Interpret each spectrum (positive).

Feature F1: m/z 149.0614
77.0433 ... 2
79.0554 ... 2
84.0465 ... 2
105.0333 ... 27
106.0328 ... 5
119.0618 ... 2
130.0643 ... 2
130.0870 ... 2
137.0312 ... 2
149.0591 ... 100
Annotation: Small ions: 79.0554 C6H7+. Formula: undetermined. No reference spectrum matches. Eluted at 276 s.

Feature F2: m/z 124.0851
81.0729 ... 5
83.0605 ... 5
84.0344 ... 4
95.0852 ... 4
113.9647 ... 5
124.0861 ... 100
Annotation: Ion formula C4H11N3Na+; adduct and structure open. A better scan would help confirm this. Eluted at 303 s.

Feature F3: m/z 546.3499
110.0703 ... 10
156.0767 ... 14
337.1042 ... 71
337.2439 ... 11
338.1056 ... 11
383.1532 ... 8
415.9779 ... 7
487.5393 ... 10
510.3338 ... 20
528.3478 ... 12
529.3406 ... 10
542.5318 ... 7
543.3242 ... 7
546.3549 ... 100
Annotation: Best ion formula, uncertain: C30H48N3O6+. A better scan would help confirm this. Eluted at 222 s.

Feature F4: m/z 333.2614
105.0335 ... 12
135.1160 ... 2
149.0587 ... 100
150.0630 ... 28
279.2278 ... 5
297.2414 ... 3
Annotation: Best ion formula, uncertain: C18H37O5+. A better scan would help confirm this. Eluted at 240 s.

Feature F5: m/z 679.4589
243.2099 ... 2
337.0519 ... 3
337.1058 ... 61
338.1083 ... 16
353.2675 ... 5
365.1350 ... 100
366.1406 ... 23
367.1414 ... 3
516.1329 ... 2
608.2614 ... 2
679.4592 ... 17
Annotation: Best ion formula, uncertain: C33H68NaO12+. This ion alone may not settle the call. Eluted at 305 s.

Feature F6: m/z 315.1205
105.0338 ... 14 <C7H5O+>
149.0596 ... 100 <C9H9O2+>
150.0627 ... 14
Annotation: Best ion formula, uncertain: C18H19O5+. A better scan would help confirm this. Eluted at 310 s.
Ranked candidates for C18H18O5 [M+H]+: Diethylene glycol dibenzoate, O=C(OCCOCCOC(=O)c1ccccc1)c1ccccc1 (28%); not listed (72%)

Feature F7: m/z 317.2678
81.0704 ... 8 <C6H9+>
83.0860 ... 17 <C6H11+>
95.0846 ... 11 <C7H11+>
97.1017 ... 33 <C7H13+>
111.1161 ... 14 <C8H15+>
125.1314 ... 11 <C9H17+>
133.1011 ... 16 <C10H13+>
149.0589 ... 100
150.0608 ... 16
179.1427 ... 12
245.2257 ... 25 <C18H29+>
263.2361 ... 43 <C18H31O+>
264.2385 ... 10
299.2571 ... 13 <C18H35O3+>
Annotation: Likely formula C18H36O4 ([M+H]+, ion C18H37O4+). Likely class: Fatty Acyls. Eluted at 293 s.

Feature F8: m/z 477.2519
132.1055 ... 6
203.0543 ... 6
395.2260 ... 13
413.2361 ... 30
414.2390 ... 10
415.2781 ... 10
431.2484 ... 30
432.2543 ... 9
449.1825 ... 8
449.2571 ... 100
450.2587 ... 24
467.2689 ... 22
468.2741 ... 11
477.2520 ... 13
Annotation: Precursor loses CO to 449.2571, CH2O2 to 431.2484, CH2O2 + H2O to 413.2361. Formula: undetermined. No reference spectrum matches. Eluted at 312 s.

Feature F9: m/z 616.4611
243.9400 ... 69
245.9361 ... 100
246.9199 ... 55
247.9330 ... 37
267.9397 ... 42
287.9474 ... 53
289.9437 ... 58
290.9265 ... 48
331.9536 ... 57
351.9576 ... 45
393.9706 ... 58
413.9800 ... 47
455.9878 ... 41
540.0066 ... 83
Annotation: Best ion formula, uncertain: C30H66NO11+. A better scan would help confirm this. Much of the strong signal is not assigned to this ion. Eluted at 290 s.

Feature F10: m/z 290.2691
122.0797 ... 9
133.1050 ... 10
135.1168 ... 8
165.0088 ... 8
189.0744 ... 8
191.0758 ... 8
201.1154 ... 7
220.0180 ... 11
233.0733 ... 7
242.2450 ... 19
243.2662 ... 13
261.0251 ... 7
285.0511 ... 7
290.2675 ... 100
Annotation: Best ion formula, uncertain: C16H36NO3+. A better scan would help confirm this. Eluted at 279 s.

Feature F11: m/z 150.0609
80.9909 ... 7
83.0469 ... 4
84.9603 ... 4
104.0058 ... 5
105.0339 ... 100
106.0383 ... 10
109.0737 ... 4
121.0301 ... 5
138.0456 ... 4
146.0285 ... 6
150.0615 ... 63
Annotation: Best ion formula, uncertain: C7H10NaO2+. What was isolated is the M+1 isotope of that ion. Eluted at 260 s.

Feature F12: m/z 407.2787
147.1164 ... 12 <C11H15+>
213.1636 ... 23 <C16H21+>
227.1441 ... 8
243.1356 ... 20
245.1514 ... 11
307.2425 ... 26 <C23H31+>
335.2349 ... 10 <C24H31O+>
353.2466 ... 100 <C24H33O2+>
354.2509 ... 32
371.2572 ... 46 <C24H35O3+>
372.2624 ... 14
389.2678 ... 69 <C24H37O4+>
390.2708 ... 13
407.2779 ... 25 <precursor>
Annotation: Tentatively 3-alpha-7-beta-12-keto, CC(CCC(=O)O)C1CCC2C3C(O)CC4CC(O)CCC4(C)C3CC(=O)C12C (C24H38O5, [M+H]+). Likely class: Steroids and steroid derivatives. Eluted at 254 s.
Ranked candidates for C24H38O5 [M+H]+: 3-alpha-7-beta-12-keto, CC(CCC(=O)O)C1CCC2C3C(O)CC4CC(O)CCC4(C)C3CC(=O)C12C (55%); 3alpha,12beta-Dihydroxy-11-oxo-5beta-cholan-24-oic Acid, CC(CCC(=O)O)C1CCC2C3CCC4CC(O)CCC4(C)C3C(=O)C(O)C12C (5%); CC(CCC(=O)O)C1CC(=O)C2C3CCC4CC(O)CCC4(C)C3CC(O)C12C (4%); not listed (36%)

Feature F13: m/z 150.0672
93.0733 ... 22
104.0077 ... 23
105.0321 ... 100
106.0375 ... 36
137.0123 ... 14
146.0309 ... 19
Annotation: Best ion formula, uncertain: C7H8N3O+. A better scan would help confirm this. Eluted at 298 s.

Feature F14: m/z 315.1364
105.0329 ... 12 <C7H5O+>
149.0590 ... 100 <C9H9O2+>
150.0624 ... 10
Annotation: Best ion formula, uncertain: C17H19N2O4+. A better scan would help confirm this. Eluted at 258 s.

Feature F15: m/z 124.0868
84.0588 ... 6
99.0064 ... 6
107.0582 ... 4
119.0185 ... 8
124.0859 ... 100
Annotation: Likely formula C6H9N3 ([M+H]+, ion C6H10N3+). Eluted at 246 s.

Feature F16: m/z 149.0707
95.0477 ... 8
105.0338 ... 100 <C7H5O+>
106.0326 ... 8
132.0009 ... 8
139.0611 ... 8
Annotation: Best ion formula, uncertain: C8H9N2O+. A better scan would help confirm this. Eluted at 314 s.

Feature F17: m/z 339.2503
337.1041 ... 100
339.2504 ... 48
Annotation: Best ion formula, uncertain: C18H36NaO4+. A better scan would help confirm this. Much of the strong signal is not assigned to this ion. Eluted at 294 s.

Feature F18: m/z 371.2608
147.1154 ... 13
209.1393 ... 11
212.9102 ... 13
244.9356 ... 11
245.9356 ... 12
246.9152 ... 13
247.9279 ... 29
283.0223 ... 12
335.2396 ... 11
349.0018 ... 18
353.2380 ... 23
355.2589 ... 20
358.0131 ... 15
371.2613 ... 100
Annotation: Best ion formula, uncertain: C24H35O3+. A better scan would help confirm this. Much of the strong signal is not assigned to this ion. Eluted at 268 s.

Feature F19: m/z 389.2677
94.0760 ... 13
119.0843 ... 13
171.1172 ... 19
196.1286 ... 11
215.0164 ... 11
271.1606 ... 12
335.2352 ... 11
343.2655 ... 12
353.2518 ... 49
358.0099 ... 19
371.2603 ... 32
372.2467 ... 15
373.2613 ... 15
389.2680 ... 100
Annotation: Best ion formula, uncertain: C24H37O4+. Eluted at 242 s.

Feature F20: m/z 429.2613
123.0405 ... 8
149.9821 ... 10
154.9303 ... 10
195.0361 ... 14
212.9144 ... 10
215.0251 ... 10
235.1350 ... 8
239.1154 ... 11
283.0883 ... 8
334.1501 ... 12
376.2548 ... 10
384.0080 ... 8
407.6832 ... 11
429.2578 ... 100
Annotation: Best ion formula, uncertain: C24H38NaO5+. A better scan would help confirm this. Eluted at 255 s.

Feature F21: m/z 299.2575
83.0858 ... 42 <C6H11+>
97.1018 ... 48 <C7H13+>
109.1014 ... 25 <C8H13+>
111.1188 ... 39
123.1182 ... 33
125.1319 ... 38 <C9H17+>
139.1461 ... 25
149.1296 ... 24
165.1278 ... 25
179.1410 ... 29
245.2258 ... 67 <C18H29+>
263.2361 ... 100 <C18H31O+>
281.2486 ... 28 <C18H33O2+>
299.2539 ... 32
Annotation: Ion formula C18H35O3+; adduct and structure open. Eluted at 294 s.

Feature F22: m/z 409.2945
95.0866 ... 11 <C7H11+>
119.0855 ... 9 <C9H11+>
140.9929 ... 10
147.1173 ... 15 <C11H15+>
159.1058 ... 9
213.1602 ... 12
215.1810 ... 11 <C16H23+>
323.1297 ... 9
337.2503 ... 13 <C24H33O+>
355.2622 ... 100 <C24H35O2+>
356.2643 ... 39
371.2568 ... 13
373.2727 ... 77 <C24H37O3+>
374.2862 ... 9
Annotation: Likely formula C24H40O5 ([M+H]+, ion C24H41O5+). Likely class: Steroids and steroid derivatives. Eluted at 265 s.
Ranked candidates for C24H40O5 [M+H]+: Muricholic acid, CC(CCC(=O)O)C1CCC2C3C(O)C(O)C4CC(O)CCC4(C)C3CCC12C (36%); not listed (64%)

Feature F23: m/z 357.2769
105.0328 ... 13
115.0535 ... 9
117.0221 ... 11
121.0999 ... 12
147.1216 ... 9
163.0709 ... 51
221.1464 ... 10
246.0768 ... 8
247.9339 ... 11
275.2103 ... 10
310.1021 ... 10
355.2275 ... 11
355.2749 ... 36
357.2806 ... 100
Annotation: Ion formula C24H37O2+; adduct and structure open. A better scan would help confirm this. Eluted at 264 s.

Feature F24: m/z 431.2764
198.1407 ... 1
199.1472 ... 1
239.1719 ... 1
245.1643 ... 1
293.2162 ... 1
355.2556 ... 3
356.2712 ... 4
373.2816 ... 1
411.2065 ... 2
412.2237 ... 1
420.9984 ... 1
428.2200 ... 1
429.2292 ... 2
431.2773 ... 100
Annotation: Best ion formula, uncertain: C24H40NaO5+. Eluted at 270 s.

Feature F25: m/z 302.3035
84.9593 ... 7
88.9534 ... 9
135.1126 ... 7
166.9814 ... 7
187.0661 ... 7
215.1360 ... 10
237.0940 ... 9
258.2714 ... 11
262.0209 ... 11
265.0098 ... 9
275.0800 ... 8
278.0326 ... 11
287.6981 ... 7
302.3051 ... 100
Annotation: Best ion formula, uncertain: C18H40NO2+. A better scan would help confirm this. Eluted at 313 s.

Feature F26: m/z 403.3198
129.0945 ... 8
159.1149 ... 11
182.0598 ... 8
182.9695 ... 8
213.1675 ... 8
214.1680 ... 10
283.7724 ... 8
349.2780 ... 9
367.2980 ... 17 <C26H39O+>
368.2941 ... 18
382.0220 ... 23
385.3104 ... 100 <C26H41O2+>
386.3174 ... 17
389.0130 ... 8
Annotation: Best ion formula, uncertain: C26H43O3+. Eluted at 266 s.

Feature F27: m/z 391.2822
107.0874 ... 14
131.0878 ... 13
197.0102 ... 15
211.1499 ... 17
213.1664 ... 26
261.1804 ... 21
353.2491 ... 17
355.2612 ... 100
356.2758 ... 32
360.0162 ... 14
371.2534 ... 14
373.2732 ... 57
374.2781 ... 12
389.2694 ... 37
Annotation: Ion formula C24H39O4+; adduct and structure open. A better scan would help confirm this. Eluted at 235 s.

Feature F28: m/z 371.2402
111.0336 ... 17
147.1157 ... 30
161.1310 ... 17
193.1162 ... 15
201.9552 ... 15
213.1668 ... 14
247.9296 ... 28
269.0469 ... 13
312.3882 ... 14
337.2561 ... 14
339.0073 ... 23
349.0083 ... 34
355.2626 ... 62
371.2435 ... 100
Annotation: Formula: undetermined. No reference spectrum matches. Eluted at 265 s.

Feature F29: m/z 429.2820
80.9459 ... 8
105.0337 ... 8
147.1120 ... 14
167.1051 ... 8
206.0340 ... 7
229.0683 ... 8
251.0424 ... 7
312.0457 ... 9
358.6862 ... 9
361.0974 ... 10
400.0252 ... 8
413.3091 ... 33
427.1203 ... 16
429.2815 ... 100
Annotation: Small ions: 147.1120 C6H15N2O2+. Formula: undetermined. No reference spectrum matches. Eluted at 289 s.

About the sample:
Sample origin: Homo sapiens
MS platform: impact
Study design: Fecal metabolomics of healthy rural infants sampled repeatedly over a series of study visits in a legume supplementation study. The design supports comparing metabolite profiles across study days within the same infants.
Clinical group: healthy
Extract: ethanol-water (9:1)
Time: day 24
Material: feces
Method: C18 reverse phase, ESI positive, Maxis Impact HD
Dataset: Malawi Legume Study
Tags: Stool, metabolomics
